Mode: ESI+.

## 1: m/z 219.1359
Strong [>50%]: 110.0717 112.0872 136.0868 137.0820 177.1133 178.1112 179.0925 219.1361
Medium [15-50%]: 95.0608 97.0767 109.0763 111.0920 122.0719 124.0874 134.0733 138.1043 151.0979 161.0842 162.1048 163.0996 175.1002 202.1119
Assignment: Ion formula C10H15N6+; adduct and structure open. RT = 6.9 min.
Assigned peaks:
- 95.0608 C5H7N2+
- 97.0767 C5H9N2+
- 109.0763 C6H9N2+
- 110.0717 C5H8N3+
- 111.0920 C6H11N2+
- 112.0872 C5H10N3+
- 122.0719 C6H8N3+
- 124.0874 C6H10N3+
- 136.0868 C7H10N3+
- 137.0820 C6H9N4+
- 151.0979 C7H11N4+
- 219.1361 C10H15N6+ (precursor)

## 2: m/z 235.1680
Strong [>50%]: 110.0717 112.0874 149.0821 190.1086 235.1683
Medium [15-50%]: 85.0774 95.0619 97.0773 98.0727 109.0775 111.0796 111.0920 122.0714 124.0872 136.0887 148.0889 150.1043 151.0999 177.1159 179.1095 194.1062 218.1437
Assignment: Small ions: 124.0872 C6H10N3+, 122.0714 C6H8N3+, 112.0874 C5H10N3+, 110.0717 C5H8N3+. Possible markers: 110.0717 (histidine immonium). No formula scored well. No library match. RT = 6.9 min

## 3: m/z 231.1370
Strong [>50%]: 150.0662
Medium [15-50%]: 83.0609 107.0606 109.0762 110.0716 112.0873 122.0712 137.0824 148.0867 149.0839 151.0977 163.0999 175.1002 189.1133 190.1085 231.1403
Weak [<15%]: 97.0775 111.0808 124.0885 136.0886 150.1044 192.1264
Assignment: Small ions: 148.0867 C8H10N3+, 137.0824 C6H9N4+, 122.0712 C6H8N3+, 112.0873 C5H10N3+, 111.0808 C7H11O+, 110.0716 C5H8N3+, 109.0762 C6H9N2+, 83.0609 C4H7N2+. Possible markers: 110.0716 (histidine immonium). No formula scored well. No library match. RT = 6.9 min

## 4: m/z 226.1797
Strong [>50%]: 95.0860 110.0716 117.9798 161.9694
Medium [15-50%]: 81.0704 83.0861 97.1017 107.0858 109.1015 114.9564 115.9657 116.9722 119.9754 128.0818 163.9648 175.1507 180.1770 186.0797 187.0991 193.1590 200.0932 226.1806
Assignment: Tentative composition C13H24NO2+. Possibly formed in the source. Much of the strong signal is not assigned to this ion. RT = 6.9 min

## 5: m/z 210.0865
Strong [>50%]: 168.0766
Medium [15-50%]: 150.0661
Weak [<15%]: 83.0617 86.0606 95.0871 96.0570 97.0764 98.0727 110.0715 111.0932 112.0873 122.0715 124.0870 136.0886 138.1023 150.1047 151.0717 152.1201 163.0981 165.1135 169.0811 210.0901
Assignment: Tentative composition C9H12N3O3+. RT = 7.0 min.
Assigned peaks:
- 86.0606 C4H8NO+
- 97.0764 C5H9N2+
- 110.0715 C5H8N3+
- 112.0873 C5H10N3+
- 122.0715 C6H8N3+
- 124.0870 C6H10N3+
- 150.0661 C7H8N3O+
- 168.0766 C7H10N3O2+
- 210.0901 C9H12N3O3+ (precursor)

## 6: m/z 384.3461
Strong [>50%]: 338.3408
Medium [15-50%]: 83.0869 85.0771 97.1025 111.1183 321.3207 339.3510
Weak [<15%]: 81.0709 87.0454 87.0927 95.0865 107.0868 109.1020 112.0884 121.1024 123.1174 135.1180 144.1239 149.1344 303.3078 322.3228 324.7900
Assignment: Ion formula C23H46NO3+; adduct and structure open. A better scan would help confirm this. RT = 7.0 min

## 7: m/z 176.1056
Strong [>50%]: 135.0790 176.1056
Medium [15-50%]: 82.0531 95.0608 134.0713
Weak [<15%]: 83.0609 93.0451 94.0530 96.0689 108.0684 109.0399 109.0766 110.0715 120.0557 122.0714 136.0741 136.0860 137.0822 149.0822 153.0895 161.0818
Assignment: Small ions: 134.0713 C7H8N3+. No formula scored well. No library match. RT = 7.0 min

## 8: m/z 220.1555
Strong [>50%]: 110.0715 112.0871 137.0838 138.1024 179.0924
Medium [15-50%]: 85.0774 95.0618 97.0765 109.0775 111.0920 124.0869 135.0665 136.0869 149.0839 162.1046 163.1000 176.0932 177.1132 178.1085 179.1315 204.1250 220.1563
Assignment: Tentative composition C11H18N5+. RT = 7.0 min

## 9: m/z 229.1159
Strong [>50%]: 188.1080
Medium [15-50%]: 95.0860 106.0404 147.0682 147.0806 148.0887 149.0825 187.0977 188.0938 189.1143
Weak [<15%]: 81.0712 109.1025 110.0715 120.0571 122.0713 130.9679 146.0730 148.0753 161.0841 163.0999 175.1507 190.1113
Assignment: Small ions: 149.0825 C7H9N4+, 122.0713 C6H8N3+, 110.0715 C5H8N3+, 106.0404 C5H4N3+. No formula scored well. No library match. RT = 7.0 min

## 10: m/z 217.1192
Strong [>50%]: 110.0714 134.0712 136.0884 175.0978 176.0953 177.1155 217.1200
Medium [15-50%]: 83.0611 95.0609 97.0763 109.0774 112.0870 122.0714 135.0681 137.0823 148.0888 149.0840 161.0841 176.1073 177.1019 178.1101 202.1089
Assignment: Tentative composition C10H13N6+. The call may need more than this one scan. RT = 7.0 min

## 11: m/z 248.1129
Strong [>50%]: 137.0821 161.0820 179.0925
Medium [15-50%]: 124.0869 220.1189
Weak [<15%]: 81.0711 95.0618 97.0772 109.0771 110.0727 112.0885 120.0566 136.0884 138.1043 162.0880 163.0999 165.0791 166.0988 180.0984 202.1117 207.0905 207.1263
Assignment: Tentative composition C11H14N5O2+. RT = 7.0 min.
Assigned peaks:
- 81.0711 C6H9+
- 97.0772 C5H9N2+
- 109.0771 C6H9N2+
- 120.0566 C6H6N3+
- 124.0869 C6H10N3+
- 137.0821 C6H9N4+
- 161.0820 C8H9N4+
- 179.0925 C8H11N4O+
- 220.1189 C10H14N5O+

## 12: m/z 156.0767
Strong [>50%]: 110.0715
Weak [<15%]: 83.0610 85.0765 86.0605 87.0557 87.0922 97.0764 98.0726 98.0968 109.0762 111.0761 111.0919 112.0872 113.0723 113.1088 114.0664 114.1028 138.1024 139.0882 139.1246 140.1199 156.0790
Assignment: Tentatively histidine, NC(Cc1c[nH]cn1)C(=O)O (C6H9N3O2, [M+H]+). RT = 7.1 min.
Candidates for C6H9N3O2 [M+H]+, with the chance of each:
- histidine, NC(Cc1c[nH]cn1)C(=O)O 54%
- none of these 46%
Assigned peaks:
- 85.0765 C4H9N2+
- 87.0557 C3H7N2O+
- 97.0764 C5H9N2+
- 110.0715 C5H8N3+
- 112.0872 C5H10N3+
- 114.0664 C4H8N3O+
- 156.0790 C6H10N3O2+ (precursor)

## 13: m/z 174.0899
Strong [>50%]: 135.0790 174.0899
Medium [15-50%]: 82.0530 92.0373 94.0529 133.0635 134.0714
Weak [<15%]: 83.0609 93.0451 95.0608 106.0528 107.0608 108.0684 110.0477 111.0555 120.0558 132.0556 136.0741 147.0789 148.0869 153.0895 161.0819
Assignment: Small ions: 134.0714 C7H8N3+, 132.0556 C7H6N3+, 95.0608 C5H7N2+. No formula scored well. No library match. RT = 7.1 min

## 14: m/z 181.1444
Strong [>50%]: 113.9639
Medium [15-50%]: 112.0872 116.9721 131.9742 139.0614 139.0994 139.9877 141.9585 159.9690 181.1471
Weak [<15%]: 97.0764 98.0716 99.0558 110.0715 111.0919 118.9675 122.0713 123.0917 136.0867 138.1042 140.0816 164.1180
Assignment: Tentative composition C9H17N4+. The call may need more than this one scan. Much of the strong signal is not assigned to this ion. RT = 7.1 min

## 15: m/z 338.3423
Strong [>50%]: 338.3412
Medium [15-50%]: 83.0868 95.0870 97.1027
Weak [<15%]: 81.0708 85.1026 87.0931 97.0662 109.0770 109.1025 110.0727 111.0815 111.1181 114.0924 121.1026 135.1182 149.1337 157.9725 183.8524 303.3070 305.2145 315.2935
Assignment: Tentatively the lipid FA 22:1 amide (C22H43NO, [M+H]+). RT = 7.1 min

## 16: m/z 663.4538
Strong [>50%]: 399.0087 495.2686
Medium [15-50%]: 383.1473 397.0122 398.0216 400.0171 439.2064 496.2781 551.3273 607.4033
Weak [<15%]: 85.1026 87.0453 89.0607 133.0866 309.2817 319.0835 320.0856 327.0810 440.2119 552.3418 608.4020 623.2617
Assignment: Ion formula C42H64O4P+; adduct and structure open. A better scan would help confirm this. RT = 7.1 min

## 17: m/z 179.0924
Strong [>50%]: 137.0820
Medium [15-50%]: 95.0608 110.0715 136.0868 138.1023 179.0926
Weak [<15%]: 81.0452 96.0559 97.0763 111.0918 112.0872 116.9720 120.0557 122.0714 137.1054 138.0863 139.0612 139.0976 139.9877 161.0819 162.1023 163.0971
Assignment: Tentative composition C8H11N4O+. RT = 7.1 min.
Assigned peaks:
- 81.0452 C4H5N2+
- 95.0608 C5H7N2+
- 96.0559 C4H6N3+
- 97.0763 C5H9N2+
- 110.0715 C5H8N3+
- 111.0918 C6H11N2+
- 112.0872 C5H10N3+
- 120.0557 C6H6N3+
- 122.0714 C6H8N3+
- 136.0868 C7H10N3+
- 137.0820 C6H9N4+
- 139.0612 C5H7N4O+
- 161.0819 C8H9N4+
- 179.0926 C8H11N4O+ (precursor)

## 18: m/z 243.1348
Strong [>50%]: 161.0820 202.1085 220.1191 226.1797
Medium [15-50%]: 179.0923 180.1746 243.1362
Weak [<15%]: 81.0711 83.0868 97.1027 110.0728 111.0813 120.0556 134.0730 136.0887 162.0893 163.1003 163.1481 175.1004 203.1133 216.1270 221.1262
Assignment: Ion formula C12H15N6+; adduct and structure open. Another ion of the same compound would help confirm this. RT = 7.1 min

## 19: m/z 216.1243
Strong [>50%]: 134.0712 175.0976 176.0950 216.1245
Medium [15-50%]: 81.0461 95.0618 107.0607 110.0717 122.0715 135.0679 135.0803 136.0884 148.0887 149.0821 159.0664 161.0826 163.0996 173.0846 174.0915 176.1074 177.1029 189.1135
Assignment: Tentative composition C11H14N5+. The call may need more than this one scan. RT = 7.1 min

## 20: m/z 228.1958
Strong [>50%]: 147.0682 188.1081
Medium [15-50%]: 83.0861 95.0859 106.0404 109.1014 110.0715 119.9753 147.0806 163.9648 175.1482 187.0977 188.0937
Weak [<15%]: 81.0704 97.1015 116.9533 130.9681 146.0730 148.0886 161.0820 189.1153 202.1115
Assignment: Tentative composition C13H26NO2+. The call may need more than this one scan. Much of the strong signal is not assigned to this ion. RT = 7.2 min

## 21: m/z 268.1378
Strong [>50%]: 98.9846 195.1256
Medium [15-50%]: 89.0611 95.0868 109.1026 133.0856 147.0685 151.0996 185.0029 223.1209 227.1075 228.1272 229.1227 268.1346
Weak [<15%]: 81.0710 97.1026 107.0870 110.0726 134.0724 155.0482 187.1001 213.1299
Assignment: No formula scored well. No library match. RT = 7.2 min

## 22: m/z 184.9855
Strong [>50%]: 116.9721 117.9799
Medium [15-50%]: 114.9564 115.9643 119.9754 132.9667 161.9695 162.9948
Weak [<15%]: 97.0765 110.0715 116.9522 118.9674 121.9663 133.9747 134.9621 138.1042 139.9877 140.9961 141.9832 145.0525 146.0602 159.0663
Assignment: Reads as inorganic or metal-containing ion. RT = 7.2 min

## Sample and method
Source given for the study: environmental samples
Acquired on: Q Exactive
Study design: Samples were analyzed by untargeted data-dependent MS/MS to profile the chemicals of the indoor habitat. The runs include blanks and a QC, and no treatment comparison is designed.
Preparation in this study: Surfaces swabbed with prewashed 50% ethanol swabs; extracts analyzed by LC-MS/MS on a Q Exactive in data-dependent mode.
Sample metadata: material: surface swab; setting: roommates apartment; extract: 50% ethanol swab
Study: MS Human Habitat Group 4
Tags: Room, floor, furniture, environment
Accession: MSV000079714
